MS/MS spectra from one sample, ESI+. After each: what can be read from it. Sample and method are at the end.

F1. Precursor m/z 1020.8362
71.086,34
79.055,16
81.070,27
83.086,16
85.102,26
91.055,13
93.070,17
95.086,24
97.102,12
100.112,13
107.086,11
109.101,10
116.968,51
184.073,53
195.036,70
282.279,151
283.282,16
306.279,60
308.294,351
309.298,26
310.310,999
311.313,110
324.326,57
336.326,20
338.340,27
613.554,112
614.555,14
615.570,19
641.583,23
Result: Ion formula probably C61H115NO8P+. Retention 17.4 min.

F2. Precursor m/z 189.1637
67.055,52 (C5H7+)
79.055,25 (C6H7+)
81.070,119 (C6H9+)
83.086,22 (C6H11+)
88.022,22
90.018,16
91.055,23 (C7H7+)
92.017,23
92.023,91
93.058,56
93.070,126 (C7H9+)
95.086,265 (C7H11+)
105.070,78 (C8H9+)
106.066,28
107.086,220 (C8H11+)
109.101,70 (C8H13+)
111.044,13
119.085,109 (C9H11+)
121.028,27
121.101,48 (C9H13+)
128.107,17
133.101,243 (C10H13+)
147.117,130 (C11H15+)
149.023,519
161.132,60 (C12H17+)
189.164,999 (C14H21+ precursor)
Result: The ion is C14H21+. Retention 19.5 min.

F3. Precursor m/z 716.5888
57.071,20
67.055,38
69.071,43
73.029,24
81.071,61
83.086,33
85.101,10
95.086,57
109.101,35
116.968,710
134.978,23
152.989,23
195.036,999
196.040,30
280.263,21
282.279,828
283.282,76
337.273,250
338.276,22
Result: By mass alone: 95.086 C7H11+, 81.071 C6H9+. Retention 17.3 min.

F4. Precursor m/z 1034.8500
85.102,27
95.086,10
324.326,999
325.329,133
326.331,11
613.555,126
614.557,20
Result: Ion formula probably C62H117NO8P+. Retention 17.5 min.

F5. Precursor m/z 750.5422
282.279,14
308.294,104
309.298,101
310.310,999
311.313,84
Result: Ion formula probably C43H77NO7P+. Retention 16.9 min.

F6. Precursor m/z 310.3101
57.071,13 (C4H9+)
71.086,10 (C5H11+)
92.023,10
98.060,10 (C5H8NO+)
310.310,999 (C20H40NO+ precursor)
Result: C20H40NO+; most likely C20H39NO as [M+H]+. No structure assigned. Retention 16.9 min.
Structure candidates, most likely first: 1-Hexadecanoylpyrrolidine, CCCCCCCCCCCCCCCC(=O)N1CCCC1 as [M+H]+ 33%; 6-(tetradecylamino)hexanoic acid, CCCCCCCCCCCCCCNCCCCCC(=O)O as [M+H-H2O]+ 4%; something else 63%

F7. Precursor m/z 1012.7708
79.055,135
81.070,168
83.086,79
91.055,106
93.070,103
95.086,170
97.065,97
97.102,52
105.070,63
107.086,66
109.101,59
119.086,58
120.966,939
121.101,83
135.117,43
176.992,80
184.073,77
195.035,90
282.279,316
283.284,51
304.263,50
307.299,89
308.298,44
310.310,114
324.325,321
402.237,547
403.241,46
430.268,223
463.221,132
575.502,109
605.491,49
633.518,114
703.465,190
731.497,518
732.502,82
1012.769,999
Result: By mass alone: 121.101 C9H13+, 119.086 C9H11+, 109.101 C8H13+, 107.086 C8H11+, 105.070 C8H9+, 97.102 C7H13+, 97.065 C6H9O+, 95.086 C7H11+, 93.070 C7H9+, 91.055 C7H7+, 83.086 C6H11+, 81.070 C6H9+, 79.055 C6H7+. Retention 16.9 min.

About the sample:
Organism or sample type: Homo sapiens
Instrument: Q-Exactive MS
Study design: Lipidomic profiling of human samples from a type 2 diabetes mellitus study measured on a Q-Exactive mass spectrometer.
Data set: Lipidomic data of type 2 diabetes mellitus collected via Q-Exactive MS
Keywords: metabolomics
Accession: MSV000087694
